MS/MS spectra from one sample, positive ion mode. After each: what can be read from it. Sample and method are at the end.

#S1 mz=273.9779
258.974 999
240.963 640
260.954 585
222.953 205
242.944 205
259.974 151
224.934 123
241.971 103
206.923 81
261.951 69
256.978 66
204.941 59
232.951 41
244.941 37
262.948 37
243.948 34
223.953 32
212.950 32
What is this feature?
Reads as inorganic or metal-containing ion. Retention 7.8 min.

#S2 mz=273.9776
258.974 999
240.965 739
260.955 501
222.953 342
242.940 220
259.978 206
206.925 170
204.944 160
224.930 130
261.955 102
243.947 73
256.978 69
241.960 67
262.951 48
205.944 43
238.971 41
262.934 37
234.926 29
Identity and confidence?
Reads as inorganic or metal-containing ion. Retention 7.9 min.

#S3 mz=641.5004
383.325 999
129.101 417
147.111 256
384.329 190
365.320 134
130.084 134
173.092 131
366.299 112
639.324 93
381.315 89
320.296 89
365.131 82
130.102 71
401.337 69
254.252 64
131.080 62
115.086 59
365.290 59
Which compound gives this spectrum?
Low-mass fragments fit 147.111 C6H15N2O2+, 131.080 C5H11N2O2+, 115.086 C5H11N2O+. Retention 11.2 min.

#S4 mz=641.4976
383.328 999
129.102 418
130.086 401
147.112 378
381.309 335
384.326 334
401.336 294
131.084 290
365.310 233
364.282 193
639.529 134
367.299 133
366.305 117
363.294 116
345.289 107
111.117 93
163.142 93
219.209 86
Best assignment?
Low-mass fragments fit 163.142 C7H19N2O2+, 111.117 C8H15+. Retention 11.3 min.

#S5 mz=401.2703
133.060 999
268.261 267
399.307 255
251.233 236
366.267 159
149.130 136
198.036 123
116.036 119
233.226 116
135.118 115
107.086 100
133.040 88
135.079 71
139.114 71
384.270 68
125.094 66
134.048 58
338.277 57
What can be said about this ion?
Low-mass fragments fit 135.118 C10H15+. Retention 11.6 min.

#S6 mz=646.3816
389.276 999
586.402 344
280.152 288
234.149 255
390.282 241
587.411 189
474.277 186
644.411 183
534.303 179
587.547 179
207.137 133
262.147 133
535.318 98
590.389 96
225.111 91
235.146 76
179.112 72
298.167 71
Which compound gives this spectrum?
Tentative formulas, best first: C29H62NO10P2+ 0.08. Retention 12.5 min.

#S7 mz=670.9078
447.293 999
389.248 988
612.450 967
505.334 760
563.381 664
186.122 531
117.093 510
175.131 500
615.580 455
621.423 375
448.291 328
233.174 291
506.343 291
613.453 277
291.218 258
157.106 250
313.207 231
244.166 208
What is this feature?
Low-mass fragments fit 117.093 C6H13O2+. Retention 13.1 min.

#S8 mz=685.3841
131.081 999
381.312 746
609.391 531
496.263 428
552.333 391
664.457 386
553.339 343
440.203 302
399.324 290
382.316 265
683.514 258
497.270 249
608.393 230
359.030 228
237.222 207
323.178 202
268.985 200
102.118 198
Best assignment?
Tentative formulas, best first: C41H53N2O7+ 0.10; C33H57N4O9S+ 0.08. Neutral losses: C5H8O4 to 553.339. Retention 13.2 min.

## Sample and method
Organism listed for the study: Colostethus panamansis
Mass spectrometer: maXis
Extract: ethyl acetate
Medium: R2A broth
Setting: dorsal skin
Dataset: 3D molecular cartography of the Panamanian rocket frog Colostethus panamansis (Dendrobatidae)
